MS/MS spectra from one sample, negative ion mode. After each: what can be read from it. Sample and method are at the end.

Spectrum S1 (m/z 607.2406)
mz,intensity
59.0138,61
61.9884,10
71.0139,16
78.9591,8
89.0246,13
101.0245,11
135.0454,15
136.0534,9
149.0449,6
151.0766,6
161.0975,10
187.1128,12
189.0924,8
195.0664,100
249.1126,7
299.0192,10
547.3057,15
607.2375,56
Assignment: By mass alone: 101.0245 C4H5O3-, 89.0246 C3H5O3-, 71.0139 C3H3O2-, 59.0138 C2H3O2-. Tentative formulas, best first: C31H35N4O9-, score 0.10. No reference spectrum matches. CE 27.5.

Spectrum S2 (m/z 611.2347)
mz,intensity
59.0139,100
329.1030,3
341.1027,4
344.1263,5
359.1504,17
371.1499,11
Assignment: Tentatively COc1cc(C2Oc3c(OC)cc(CCCOC4OC(CO)C(O)C(O)C4O)cc3C2CO)cc(OC)c1O or a related isomer (C27H36O12, [M+CH3COO]-). CE 27.5.
Peaks:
371.1499 = C21H23O6-
359.1504 = C20H23O6-
59.0139 = C2H3O2-

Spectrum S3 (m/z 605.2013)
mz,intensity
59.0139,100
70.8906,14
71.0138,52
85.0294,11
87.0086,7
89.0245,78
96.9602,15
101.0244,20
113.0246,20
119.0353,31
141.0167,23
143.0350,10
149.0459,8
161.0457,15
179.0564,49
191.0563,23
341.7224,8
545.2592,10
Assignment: Best ion formula, uncertain: C27H38ClO13-. CE 27.5.
Peaks:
191.0563 = C7H11O6-
179.0564 = C6H11O6-
161.0457 = C6H9O5-
149.0459 = C5H9O5-
143.0350 = C6H7O4-
119.0353 = C4H7O4-
113.0246 = C5H5O3-
101.0244 = C4H5O3-
89.0245 = C3H5O3-
87.0086 = C3H3O3-
85.0294 = C4H5O2-
71.0138 = C3H3O2-
59.0139 = C2H3O2-

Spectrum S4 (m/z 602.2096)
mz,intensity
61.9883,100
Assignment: Tentative formulas, best first: C26H36NO15-, score 0.89; C30H37ClN3O6S-, score 0.09. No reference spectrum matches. CE 27.5.

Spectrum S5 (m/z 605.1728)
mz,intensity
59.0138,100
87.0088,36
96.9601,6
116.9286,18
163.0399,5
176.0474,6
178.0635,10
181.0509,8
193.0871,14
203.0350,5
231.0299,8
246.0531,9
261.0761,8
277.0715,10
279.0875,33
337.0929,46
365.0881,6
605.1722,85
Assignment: Best ion formula, uncertain: C25H33O17-. CE 27.5.
Peaks:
605.1722 = C25H33O17- (precursor)
365.0881 = C17H17O9-
337.0929 = C16H17O8-
279.0875 = C14H15O6-
277.0715 = C14H13O6-
231.0299 = C12H7O5-
203.0350 = C11H7O4-
193.0871 = C11H13O3-
181.0509 = C9H9O4-
178.0635 = C10H10O3-•
163.0399 = C9H7O3-
87.0088 = C3H3O3-
59.0138 = C2H3O2-

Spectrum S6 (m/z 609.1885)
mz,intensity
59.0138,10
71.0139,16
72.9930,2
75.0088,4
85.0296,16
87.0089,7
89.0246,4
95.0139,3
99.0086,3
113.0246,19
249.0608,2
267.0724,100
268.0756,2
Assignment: By mass alone: 113.0246 C5H5O3-, 87.0089 C3H3O3-, 85.0296 C4H5O2-, 71.0139 C3H3O2-, 59.0138 C2H3O2-. No formula scored well. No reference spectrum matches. CE 27.5.

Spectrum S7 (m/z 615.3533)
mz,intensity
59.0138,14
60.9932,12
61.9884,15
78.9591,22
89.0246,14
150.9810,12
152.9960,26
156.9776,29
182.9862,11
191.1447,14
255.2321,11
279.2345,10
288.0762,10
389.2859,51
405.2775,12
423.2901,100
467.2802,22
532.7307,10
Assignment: By mass alone: 89.0246 C3H5O3-, 59.0138 C2H3O2-. No formula scored well. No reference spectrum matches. CE 27.5.

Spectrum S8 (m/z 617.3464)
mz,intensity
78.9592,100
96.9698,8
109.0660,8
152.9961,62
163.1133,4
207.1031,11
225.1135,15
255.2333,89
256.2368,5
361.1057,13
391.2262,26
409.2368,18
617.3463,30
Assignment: Tentatively the lipid PA 28:3;O2 (C31H55O10P, [M-H]-). CE 27.5.
Peaks:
617.3463 = C31H54O10P- (precursor)
409.2368 = C19H38O7P-
391.2262 = C19H36O6P-
361.1057 = C15H22O8P-
255.2333 = C16H31O2-
225.1135 = C12H17O4-
207.1031 = C12H15O3-
152.9961 = C3H6O5P-
109.0660 = C7H9O-
96.9698 = H2O4P-
78.9592 = O3P-

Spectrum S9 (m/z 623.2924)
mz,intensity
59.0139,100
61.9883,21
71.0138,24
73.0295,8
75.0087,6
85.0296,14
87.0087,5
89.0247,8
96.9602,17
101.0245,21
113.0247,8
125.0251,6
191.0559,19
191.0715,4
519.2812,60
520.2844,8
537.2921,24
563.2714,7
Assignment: Best ion formula, uncertain: C28H47O15-. CE 27.5.
Peaks:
563.2714 = C26H43O13- (C2H4O2 lost)
537.2921 = C25H45O12- (C3H2O3 lost)
519.2812 = C25H43O11- (C3H4O4 lost)
191.0715 = C11H11O3-
191.0559 = C7H11O6-
125.0251 = C6H5O3-
113.0247 = C5H5O3-
101.0245 = C4H5O3-
89.0247 = C3H5O3-
87.0087 = C3H3O3-
85.0296 = C4H5O2-
75.0087 = C2H3O3-
73.0295 = C3H5O2-
71.0138 = C3H3O2-
59.0139 = C2H3O2-

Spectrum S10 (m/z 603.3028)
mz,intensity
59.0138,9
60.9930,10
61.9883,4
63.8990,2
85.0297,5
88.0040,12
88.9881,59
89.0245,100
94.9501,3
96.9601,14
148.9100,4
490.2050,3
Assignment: By mass alone: 89.0245 C3H5O3-, 85.0297 C4H5O2-, 59.0138 C2H3O2-. No formula scored well. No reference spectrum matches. CE 27.5.

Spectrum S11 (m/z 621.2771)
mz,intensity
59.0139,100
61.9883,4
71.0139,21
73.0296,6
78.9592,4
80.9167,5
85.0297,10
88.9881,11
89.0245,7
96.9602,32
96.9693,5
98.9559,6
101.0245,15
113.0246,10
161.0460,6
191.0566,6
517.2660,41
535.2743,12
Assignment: C28H45O15-; most likely C28H46O15 as [M-H]-. No structure assigned. CE 27.5.
Peaks:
517.2660 = C25H41O11- (C3H4O4 lost)
191.0566 = C7H11O6-
161.0460 = C6H9O5-
113.0246 = C5H5O3-
101.0245 = C4H5O3-
89.0245 = C3H5O3-
88.9881 = C2HO4-
85.0297 = C4H5O2-
73.0296 = C3H5O2-
71.0139 = C3H3O2-
59.0139 = C2H3O2-

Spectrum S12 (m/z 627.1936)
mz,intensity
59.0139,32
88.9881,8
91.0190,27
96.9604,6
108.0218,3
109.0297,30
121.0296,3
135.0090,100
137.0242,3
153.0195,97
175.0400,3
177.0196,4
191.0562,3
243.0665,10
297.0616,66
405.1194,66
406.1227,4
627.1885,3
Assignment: Tentatively O=C(OCc1ccccc1)c1c(OC2OC(CO)C(O)C(O)C2O)cccc1OC1OC(CO)C(O)C(O)C1O or a related isomer (C26H32O14, [M+CH3COO]-). Class: Organooxygen compounds. CE 27.5.
Peaks:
627.1885 = C28H35O16- (precursor)
405.1194 = C20H21O9-
297.0616 = C13H13O8-
243.0665 = C14H11O4-
153.0195 = C7H5O4-
109.0297 = C6H5O2-
88.9881 = C2HO4-
59.0139 = C2H3O2-
Ranked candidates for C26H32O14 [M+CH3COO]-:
O=C(OCc1ccccc1)c1c(OC2OC(CO)C(O)C(O)C2O)cccc1OC1OC(CO)C(O)C(O)C1O (0.38)
other (0.62)

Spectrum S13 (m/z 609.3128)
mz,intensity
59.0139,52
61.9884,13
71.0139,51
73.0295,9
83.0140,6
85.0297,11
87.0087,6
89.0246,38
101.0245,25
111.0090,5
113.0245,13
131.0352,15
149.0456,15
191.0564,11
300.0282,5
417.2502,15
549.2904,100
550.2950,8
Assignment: Composition C28H49O14-; not identified further. CE 27.5.
Peaks:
417.2502 = C21H37O8- (C7H12O6 lost)
191.0564 = C7H11O6-
149.0456 = C5H9O5-
131.0352 = C5H7O4-
113.0245 = C5H5O3-
111.0090 = C5H3O3-
101.0245 = C4H5O3-
89.0246 = C3H5O3-
87.0087 = C3H3O3-
85.0297 = C4H5O2-
83.0140 = C4H3O2-
73.0295 = C3H5O2-
71.0139 = C3H3O2-
59.0139 = C2H3O2-

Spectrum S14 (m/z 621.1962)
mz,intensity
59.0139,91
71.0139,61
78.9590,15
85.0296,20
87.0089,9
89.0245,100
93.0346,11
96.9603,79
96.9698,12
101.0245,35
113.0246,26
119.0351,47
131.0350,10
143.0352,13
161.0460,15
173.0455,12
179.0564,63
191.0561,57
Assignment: By mass alone: 161.0460 C6H9O5-, 143.0352 C6H7O4-, 131.0350 C5H7O4-, 119.0351 C4H7O4-, 113.0246 C5H5O3-, 101.0245 C4H5O3-, 93.0346 C6H5O-, 89.0245 C3H5O3-, 87.0089 C3H3O3-, 85.0296 C4H5O2-, 71.0139 C3H3O2-, 59.0139 C2H3O2-. No formula scored well. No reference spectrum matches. CE 27.5.

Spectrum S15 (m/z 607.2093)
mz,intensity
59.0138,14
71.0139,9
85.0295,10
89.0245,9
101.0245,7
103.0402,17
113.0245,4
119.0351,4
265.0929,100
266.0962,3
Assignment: By mass alone: 103.0402 C4H7O3-, 101.0245 C4H5O3-, 89.0245 C3H5O3-, 85.0295 C4H5O2-, 71.0139 C3H3O2-, 59.0138 C2H3O2-. Tentative formulas, best first: C35H31N2O8-, score 0.11. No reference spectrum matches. CE 27.5.

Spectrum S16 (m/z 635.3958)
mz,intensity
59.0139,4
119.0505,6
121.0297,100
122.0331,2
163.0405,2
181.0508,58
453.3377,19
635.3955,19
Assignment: Tentative formulas, best first: C39H55O7-, score 0.89. The first would be C39H56O7 as [M-H]-. If C39H55O7-: assigned ions: 453.3377 C30H45O3-, 181.0508 C9H9O4-, 121.0297 C7H5O2-, 119.0505 C8H7O-, 59.0139 C2H3O2-. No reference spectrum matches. CE 27.5.

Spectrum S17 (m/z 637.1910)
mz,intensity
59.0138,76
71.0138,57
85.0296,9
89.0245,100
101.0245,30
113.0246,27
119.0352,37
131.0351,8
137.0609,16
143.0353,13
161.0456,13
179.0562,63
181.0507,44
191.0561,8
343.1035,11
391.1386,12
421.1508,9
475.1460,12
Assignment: Tentative formulas, best first: C26H38O16P-, score 0.71; C33H33O13-, score 0.14. The first would be C26H39O16P as [M-H]-. If C26H38O16P-: peaks explained: 475.1460 C20H27O13-, 421.1508 C21H25O9-, 391.1386 C13H28O11P-, 343.1035 C15H19O9-, 191.0561 C7H11O6-, 181.0507 C9H9O4-, 179.0562 C6H11O6-, 161.0456 C6H9O5-, 143.0353 C6H7O4-, 137.0609 C8H9O2-, 131.0351 C5H7O4-, 119.0352 C4H7O4-, 113.0246 C5H5O3-, 101.0245 C4H5O3-, 89.0245 C3H5O3-, 85.0296 C4H5O2-, 71.0138 C3H3O2-, 59.0138 C2H3O2-. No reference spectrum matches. CE 27.5.

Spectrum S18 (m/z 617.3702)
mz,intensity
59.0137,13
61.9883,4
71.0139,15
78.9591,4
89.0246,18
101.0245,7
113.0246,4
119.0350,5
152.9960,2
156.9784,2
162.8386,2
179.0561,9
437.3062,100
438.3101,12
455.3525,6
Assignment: Best ion formula, uncertain: C35H53O9-. CE 27.5.
Peaks:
437.3062 = C29H41O3- (C6H12O6 lost)
179.0561 = C6H11O6-
119.0350 = C4H7O4-
113.0246 = C5H5O3-
101.0245 = C4H5O3-
89.0246 = C3H5O3-
71.0139 = C3H3O2-
59.0137 = C2H3O2-

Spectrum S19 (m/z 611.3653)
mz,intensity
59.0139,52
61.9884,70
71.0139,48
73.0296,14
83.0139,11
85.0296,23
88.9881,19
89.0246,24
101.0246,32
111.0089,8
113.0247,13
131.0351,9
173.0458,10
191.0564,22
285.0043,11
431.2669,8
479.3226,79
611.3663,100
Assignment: By mass alone: 173.0458 C7H9O5-, 131.0351 C5H7O4-, 113.0247 C5H5O3-, 111.0089 C5H3O3-, 101.0246 C4H5O3-, 89.0246 C3H5O3-, 85.0296 C4H5O2-, 83.0139 C4H3O2-, 73.0296 C3H5O2-, 71.0139 C3H3O2-, 59.0139 C2H3O2-. Tentative formulas, best first: C30H51N4O9-, score 0.37. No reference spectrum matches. CE 27.5.

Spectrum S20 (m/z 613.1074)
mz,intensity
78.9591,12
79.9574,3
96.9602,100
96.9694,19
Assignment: Likely inorganic or metal-containing ion. CE 27.5.

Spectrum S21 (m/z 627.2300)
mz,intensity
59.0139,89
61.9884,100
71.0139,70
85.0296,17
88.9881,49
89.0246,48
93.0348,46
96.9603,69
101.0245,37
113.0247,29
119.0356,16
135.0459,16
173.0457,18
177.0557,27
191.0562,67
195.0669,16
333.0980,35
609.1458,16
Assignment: Best ion formula, uncertain: C29H39O15-. CE 27.5.
Peaks:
333.0980 = C17H17O7-
195.0669 = C10H11O4-
191.0562 = C7H11O6-
177.0557 = C10H9O3-
173.0457 = C7H9O5-
135.0459 = C8H7O2-
119.0356 = C4H7O4-
113.0247 = C5H5O3-
101.0245 = C4H5O3-
93.0348 = C6H5O-
89.0246 = C3H5O3-
88.9881 = C2HO4-
85.0296 = C4H5O2-
71.0139 = C3H3O2-
59.0139 = C2H3O2-

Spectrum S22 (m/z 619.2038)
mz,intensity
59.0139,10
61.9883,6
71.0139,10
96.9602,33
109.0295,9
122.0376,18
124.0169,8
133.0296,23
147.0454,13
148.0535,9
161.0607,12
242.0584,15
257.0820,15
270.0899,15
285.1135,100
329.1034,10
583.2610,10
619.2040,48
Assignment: By mass alone: 109.0295 C6H5O2-, 71.0139 C3H3O2-, 59.0139 C2H3O2-. No formula scored well. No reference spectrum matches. CE 27.5.

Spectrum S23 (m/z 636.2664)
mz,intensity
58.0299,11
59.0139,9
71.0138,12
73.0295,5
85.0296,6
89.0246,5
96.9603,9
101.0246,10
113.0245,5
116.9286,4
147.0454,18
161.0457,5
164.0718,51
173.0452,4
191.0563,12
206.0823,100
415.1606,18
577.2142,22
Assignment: Tentative formulas, best first: C31H42NO13-, score 0.79. If C31H42NO13-: main product ions: 415.1606 C19H27O10-, 206.0823 C11H12NO3-, 191.0563 C7H11O6-, 173.0452 C7H9O5-, 164.0718 C9H10NO2-, 161.0457 C6H9O5-, 147.0454 C9H7O2-, 113.0245 C5H5O3-, 101.0246 C4H5O3-, 89.0246 C3H5O3-, 85.0296 C4H5O2-, 73.0295 C3H5O2-, 71.0138 C3H3O2-, 59.0139 C2H3O2-, 58.0299 C2H4NO-. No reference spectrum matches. CE 27.5.

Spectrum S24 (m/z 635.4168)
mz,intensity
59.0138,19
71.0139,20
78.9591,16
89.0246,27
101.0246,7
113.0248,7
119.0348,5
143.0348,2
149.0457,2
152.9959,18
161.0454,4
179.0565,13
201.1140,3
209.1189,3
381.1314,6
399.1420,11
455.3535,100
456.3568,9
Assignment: Best ion formula, uncertain: C36H59O9-. CE 27.5.
Peaks:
455.3535 = C30H47O3- (C6H12O6 lost)
179.0565 = C6H11O6-
119.0348 = C4H7O4-
113.0248 = C5H5O3-
101.0246 = C4H5O3-
89.0246 = C3H5O3-
71.0139 = C3H3O2-
59.0138 = C2H3O2-

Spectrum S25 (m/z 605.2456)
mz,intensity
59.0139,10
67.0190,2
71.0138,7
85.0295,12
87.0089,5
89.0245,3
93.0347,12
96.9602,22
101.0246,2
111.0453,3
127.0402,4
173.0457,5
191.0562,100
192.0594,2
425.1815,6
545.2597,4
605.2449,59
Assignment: Best ion formula, uncertain: C27H41O15-. CE 27.5.
Peaks:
605.2449 = C27H41O15- (precursor)
425.1815 = C21H29O9- (C6H12O6 lost)
191.0562 = C7H11O6-
173.0457 = C7H9O5-
93.0347 = C6H5O-
87.0089 = C3H3O3-
85.0295 = C4H5O2-
71.0138 = C3H3O2-
59.0139 = C2H3O2-

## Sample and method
Organism listed for the study: Ilex latifolia
MS platform: Q Exactive
Study: Reference metabolome of Ilex latifolia, several tissues, redundant spectra removed
